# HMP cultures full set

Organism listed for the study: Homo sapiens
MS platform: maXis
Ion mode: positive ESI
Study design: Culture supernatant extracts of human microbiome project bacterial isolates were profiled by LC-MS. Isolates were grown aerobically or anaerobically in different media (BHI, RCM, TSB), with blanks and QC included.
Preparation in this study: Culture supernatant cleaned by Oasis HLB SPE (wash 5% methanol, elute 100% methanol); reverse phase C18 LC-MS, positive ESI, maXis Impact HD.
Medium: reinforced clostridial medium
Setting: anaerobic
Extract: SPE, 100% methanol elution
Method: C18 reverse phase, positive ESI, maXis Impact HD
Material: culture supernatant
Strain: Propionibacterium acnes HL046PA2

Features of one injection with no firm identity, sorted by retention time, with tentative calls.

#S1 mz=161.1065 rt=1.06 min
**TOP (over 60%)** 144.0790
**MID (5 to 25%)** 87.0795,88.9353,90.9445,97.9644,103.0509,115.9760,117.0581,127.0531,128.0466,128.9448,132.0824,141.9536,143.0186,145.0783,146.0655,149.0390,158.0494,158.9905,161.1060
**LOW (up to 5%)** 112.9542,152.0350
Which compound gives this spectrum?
C10H13N2+; most likely C10H12N2 as [M+H]+. No structure assigned.

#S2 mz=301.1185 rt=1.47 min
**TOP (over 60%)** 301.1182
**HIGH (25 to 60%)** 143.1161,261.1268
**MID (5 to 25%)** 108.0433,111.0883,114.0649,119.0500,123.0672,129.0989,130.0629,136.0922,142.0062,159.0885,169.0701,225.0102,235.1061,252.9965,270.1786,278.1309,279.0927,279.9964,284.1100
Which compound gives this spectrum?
Tentative composition C16H17N2O4+.

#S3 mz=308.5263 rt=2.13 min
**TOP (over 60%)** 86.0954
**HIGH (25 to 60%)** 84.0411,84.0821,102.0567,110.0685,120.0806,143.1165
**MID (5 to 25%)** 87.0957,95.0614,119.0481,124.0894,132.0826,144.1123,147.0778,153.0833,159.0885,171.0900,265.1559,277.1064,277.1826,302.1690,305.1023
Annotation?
Low-mass fragments fit 86.0954 C5H12N+. No confident formula. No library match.
